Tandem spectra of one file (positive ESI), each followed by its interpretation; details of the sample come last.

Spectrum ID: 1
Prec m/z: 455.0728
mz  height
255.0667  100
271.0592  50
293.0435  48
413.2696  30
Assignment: Ion formula probably C21H20KO9+. Confidence 0.55. It comes off at 0.3 min. CE 20.
Possible structures for C21H20O9 [M+K]+ (probability): Daidzin, O=c1c(-c2ccc(O)cc2)coc2cc(OC3OC(CO)C(O)C(O)C3O)ccc12: 0.27; other: 0.73

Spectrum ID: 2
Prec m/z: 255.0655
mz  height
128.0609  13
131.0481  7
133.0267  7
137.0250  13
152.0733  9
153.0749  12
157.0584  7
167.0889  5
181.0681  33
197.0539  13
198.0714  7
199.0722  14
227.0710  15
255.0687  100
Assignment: Losses from the precursor: CO to 227.0710. It comes off at 0.3 min. CE 20.

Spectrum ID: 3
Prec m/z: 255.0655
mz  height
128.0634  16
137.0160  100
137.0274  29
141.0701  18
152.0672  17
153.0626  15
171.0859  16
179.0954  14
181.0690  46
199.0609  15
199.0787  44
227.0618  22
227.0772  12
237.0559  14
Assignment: Losses from the precursor: H2O to 237.0559. Low-mass fragments fit 141.0701 C11H9+. It comes off at 0.3 min. CE 20.

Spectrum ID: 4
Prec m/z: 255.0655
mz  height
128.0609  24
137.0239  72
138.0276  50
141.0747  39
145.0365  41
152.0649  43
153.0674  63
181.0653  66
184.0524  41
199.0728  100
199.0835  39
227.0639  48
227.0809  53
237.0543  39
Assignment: Losses from the precursor: C2H2O3 to 181.0653. It comes off at 0.3 min. CE 20.

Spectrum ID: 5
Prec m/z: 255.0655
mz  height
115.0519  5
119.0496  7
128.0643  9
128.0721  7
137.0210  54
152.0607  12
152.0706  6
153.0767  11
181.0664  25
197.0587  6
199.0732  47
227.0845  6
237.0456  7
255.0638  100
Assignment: Losses from the precursor: C2H2O3 to 181.0664. Ion formula C15H11O4+; adduct and structure open. This scan alone may not settle the call. It comes off at 0.3 min. CE 20.

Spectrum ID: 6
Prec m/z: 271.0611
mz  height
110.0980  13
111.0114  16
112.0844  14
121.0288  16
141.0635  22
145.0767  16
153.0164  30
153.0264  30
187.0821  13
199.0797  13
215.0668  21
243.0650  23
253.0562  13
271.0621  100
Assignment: No confident match or formula. It comes off at 0.3 min. CE 20.

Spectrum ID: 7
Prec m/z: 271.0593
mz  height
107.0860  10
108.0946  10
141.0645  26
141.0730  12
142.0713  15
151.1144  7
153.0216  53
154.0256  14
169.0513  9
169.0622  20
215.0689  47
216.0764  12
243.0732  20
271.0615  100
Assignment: Ion formula C15H11O5+; adduct and structure open. Much of the strong signal is not assigned to this ion. It comes off at 0.4 min. CE 20.

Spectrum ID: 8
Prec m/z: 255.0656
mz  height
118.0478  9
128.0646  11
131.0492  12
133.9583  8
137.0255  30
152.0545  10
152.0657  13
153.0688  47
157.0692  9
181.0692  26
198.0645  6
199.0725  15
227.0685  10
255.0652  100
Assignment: Ion formula C15H11O4+; adduct and structure open. It comes off at 0.4 min. CE 20.

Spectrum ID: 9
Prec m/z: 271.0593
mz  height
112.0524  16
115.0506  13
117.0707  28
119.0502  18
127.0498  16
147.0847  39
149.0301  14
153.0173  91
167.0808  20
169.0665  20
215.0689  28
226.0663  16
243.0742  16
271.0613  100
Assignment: Ion formula C15H11O5+; adduct and structure open. It comes off at 0.4 min. CE 20.

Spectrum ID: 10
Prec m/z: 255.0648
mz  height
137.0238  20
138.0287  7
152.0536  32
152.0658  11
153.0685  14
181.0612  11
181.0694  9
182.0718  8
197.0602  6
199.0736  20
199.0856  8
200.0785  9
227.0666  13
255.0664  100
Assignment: Ion formula C15H11O4+; adduct and structure open. It comes off at 0.4 min. CE 20.

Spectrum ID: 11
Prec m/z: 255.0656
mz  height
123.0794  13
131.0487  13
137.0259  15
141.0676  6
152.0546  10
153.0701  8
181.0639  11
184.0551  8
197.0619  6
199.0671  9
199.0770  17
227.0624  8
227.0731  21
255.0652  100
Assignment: Ion formula probably C15H11O4+. It comes off at 0.4 min. CE 20.

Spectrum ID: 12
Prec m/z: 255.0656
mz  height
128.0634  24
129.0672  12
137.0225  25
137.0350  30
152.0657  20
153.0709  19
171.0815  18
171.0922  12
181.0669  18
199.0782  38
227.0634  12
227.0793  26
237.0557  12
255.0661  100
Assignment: Losses from the precursor: H2O to 237.0557, C2H2O3 to 181.0669. Ion formula probably C15H11O4+. It comes off at 0.4 min. CE 20.

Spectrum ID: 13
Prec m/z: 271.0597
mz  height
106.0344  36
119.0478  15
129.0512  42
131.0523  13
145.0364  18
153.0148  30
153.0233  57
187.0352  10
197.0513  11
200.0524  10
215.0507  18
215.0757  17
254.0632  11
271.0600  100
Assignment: Ion formula probably C15H11O5+. Much of the strong signal is not assigned to this ion. It comes off at 0.4 min. CE 20.

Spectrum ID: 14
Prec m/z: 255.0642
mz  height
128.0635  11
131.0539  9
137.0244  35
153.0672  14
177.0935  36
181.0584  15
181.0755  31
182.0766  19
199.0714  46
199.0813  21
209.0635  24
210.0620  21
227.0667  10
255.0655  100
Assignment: Ion formula C15H11O4+; adduct and structure open. Much of the strong signal is not assigned to this ion. It comes off at 0.4 min. CE 20.

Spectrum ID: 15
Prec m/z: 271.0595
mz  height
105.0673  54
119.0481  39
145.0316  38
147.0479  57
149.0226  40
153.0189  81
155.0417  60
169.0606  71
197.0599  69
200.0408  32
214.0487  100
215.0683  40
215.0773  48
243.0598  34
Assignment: Losses from the precursor: C2H2O3 to 197.0599. Low-mass fragments fit 169.0606 C7H9N2O3+. It comes off at 0.4 min. CE 20.

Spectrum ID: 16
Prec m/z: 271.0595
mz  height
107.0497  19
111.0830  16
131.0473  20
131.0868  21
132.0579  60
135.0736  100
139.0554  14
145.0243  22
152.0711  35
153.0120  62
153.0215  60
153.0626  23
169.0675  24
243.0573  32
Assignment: Low-mass fragments fit 152.0711 C8H10NO2+, 107.0497 C7H7O+. It comes off at 0.4 min. CE 20.

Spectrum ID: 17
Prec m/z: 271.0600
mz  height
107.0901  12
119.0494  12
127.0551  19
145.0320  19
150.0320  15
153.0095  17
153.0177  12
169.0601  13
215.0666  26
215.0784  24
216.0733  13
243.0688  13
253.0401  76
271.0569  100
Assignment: Low-mass fragments fit 169.0601 C7H9N2O3+, 127.0551 C10H7+. It comes off at 0.4 min. CE 20.

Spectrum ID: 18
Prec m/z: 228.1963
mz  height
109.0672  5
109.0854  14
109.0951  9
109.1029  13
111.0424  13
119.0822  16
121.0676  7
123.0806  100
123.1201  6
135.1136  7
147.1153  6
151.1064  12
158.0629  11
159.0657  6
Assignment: Ion formula probably C13H26NO2+. This scan alone may not settle the call. Confidence 0.73. It comes off at 0.4 min. CE 20.

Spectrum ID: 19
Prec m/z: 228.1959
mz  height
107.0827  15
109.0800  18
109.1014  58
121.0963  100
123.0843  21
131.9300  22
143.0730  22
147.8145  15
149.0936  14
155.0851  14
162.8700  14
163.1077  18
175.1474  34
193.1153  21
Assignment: Ion formula probably C13H26NO2+. This scan alone may not settle the call. Much of the strong signal is not assigned to this ion. It comes off at 0.5 min. CE 20.

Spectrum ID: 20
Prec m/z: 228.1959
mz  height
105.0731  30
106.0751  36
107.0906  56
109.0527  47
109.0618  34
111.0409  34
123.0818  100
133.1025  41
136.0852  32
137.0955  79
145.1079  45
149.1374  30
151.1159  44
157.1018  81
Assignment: Ion formula probably C13H26NO2+. This scan alone may not settle the call. Much of the strong signal is not assigned to this ion. It comes off at 0.5 min. CE 20.

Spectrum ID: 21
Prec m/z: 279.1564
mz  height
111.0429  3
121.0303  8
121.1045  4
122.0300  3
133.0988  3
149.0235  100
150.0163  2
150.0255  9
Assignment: [M+H]+ of C16H22O4; a weak lead is Dibutyl phthalate, CCCCOC(=O)c1ccccc1C(=O)OCCCC or something close to it. Class: Benzene and substituted derivatives. This scan alone may not settle the call. Confidence 0.52. It comes off at 1.3 min. CE 20.
Possible structures for C16H22O4 [M+H]+ (probability): Octyl hydrogen phthalate, CCCCCCCCOC(=O)c1ccccc1C(=O)O: 0.14; Butyl isobutyl phthalate, CCCCOC(=O)c1ccccc1C(=O)OCC(C)C: 0.13; Dibutyl phthalate, CCCCOC(=O)c1ccccc1C(=O)OCCCC: 0.09; other: 0.64

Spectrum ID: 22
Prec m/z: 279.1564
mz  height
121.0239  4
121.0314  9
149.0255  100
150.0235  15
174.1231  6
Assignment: Ion formula C16H23O4+; adduct and structure open. This scan alone may not settle the call. Much of the strong signal is not assigned to this ion. It comes off at 1.3 min. CE 20.

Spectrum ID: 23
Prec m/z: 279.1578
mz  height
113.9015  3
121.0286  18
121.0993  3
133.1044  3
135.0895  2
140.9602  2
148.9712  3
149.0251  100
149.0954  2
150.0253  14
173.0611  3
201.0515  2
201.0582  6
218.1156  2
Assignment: Likely formula C16H22O4 ([M+H]+, ion C16H23O4+). Much of the strong signal is not assigned to this ion. It comes off at 1.3 min. CE 20.

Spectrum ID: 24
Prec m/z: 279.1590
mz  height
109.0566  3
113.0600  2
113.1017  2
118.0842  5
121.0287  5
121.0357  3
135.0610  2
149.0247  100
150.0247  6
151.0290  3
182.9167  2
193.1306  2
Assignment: Ion formula C16H23O4+; adduct and structure open. This scan alone may not settle the call. It comes off at 1.3 min. CE 20.

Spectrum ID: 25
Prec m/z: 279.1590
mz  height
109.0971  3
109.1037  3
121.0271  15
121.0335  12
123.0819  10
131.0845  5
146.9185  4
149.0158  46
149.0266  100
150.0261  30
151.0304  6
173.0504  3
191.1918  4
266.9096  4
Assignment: Ion formula C16H23O4+; adduct and structure open. This scan alone may not settle the call. Much of the strong signal is not assigned to this ion. It comes off at 1.3 min. CE 20.

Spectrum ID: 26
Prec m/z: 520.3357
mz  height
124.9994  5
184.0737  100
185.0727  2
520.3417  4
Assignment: Likely the lipid LPC 18:2 (C26H50NO7P, [M+H]+). Confidence 0.84. It comes off at 1.6 min. CE 20.

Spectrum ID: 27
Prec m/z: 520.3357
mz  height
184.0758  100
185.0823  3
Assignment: Likely the lipid LPC 18:2 (C26H50NO7P, [M+H]+). Confidence 0.84. It comes off at 1.6 min. CE 20.

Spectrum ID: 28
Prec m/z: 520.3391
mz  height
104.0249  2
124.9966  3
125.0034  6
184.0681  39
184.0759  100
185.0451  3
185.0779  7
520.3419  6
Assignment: Likely the lipid LPC 18:2 (C26H50NO7P, [M+H]+). Confidence 0.73. It comes off at 1.6 min. CE 20.

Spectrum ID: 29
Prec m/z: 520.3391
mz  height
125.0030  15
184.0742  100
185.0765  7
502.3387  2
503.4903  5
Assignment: Likely formula C26H50NO7P ([M+H]+, ion C26H51NO7P+). Class: Glycerophospholipids. Confidence 0.96. It comes off at 1.6 min. CE 20.

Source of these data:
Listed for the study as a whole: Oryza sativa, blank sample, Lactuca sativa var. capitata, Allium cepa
Mass spectrometer: Waters Xevo G2 Q-Tof
Sample metadata: tissue: seed; biomaterial provider: National BioResource Project; cultivar: TK780; organism: Glycine max
Data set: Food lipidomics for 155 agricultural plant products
